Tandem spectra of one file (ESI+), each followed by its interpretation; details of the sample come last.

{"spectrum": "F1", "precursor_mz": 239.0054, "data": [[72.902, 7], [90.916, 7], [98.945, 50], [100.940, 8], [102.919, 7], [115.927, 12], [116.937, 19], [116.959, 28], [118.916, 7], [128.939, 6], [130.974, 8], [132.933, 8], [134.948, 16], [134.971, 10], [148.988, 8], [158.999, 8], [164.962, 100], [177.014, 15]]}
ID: Likely inorganic or metal-containing ion. tR 93 s.

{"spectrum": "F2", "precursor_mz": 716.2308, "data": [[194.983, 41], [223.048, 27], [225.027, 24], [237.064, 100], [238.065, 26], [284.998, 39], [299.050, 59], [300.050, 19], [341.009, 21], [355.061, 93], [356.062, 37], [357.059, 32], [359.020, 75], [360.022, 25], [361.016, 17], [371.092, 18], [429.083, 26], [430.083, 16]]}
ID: Formula candidates: C33H38N3O15+ (94% of fragment height). tR 447 s.

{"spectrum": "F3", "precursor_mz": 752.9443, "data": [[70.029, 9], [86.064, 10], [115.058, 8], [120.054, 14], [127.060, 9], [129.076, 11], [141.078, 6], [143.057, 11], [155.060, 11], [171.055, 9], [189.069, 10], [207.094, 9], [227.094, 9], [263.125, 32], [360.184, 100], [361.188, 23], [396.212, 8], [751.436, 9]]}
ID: Unknown. tR 217 s.

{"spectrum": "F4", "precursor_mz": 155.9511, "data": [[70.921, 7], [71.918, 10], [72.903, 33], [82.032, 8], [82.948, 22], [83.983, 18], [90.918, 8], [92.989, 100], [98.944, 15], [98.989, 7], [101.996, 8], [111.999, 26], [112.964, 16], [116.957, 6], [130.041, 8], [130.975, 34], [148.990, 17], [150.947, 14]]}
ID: Likely inorganic or metal-containing ion. tR 73 s.

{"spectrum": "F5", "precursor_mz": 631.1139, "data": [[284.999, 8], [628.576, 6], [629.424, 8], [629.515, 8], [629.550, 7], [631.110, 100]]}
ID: Likely inorganic or metal-containing ion. This scan alone may not settle the call. tR 497 s.

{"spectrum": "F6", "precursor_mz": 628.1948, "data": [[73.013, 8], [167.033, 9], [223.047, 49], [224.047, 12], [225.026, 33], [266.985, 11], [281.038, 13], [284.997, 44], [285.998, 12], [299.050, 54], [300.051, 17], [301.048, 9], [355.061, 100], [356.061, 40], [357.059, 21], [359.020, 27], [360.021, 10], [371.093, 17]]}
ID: Formula candidates: C31H35NO11P+ (94% of fragment height). tR 394 s.

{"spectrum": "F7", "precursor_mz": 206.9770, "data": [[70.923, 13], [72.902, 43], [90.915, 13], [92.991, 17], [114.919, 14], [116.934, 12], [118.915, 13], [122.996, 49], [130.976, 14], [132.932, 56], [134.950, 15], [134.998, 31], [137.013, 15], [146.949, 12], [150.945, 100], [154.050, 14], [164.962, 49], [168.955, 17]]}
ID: Likely inorganic or metal-containing ion. tR 63 s.

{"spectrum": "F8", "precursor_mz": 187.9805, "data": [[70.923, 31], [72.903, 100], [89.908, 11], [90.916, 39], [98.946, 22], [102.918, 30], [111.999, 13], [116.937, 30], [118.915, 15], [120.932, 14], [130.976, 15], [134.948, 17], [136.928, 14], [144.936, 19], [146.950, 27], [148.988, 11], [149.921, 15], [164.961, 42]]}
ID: Likely inorganic or metal-containing ion. tR 587 s.

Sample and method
Mass spectrometer: impact HD
Preparation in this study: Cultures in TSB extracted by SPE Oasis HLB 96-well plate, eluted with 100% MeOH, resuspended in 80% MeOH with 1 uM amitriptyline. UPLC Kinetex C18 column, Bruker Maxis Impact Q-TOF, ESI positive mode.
Sample metadata: run type: pooled QC
Project: Human Skin Microbiome Isolates
MassIVE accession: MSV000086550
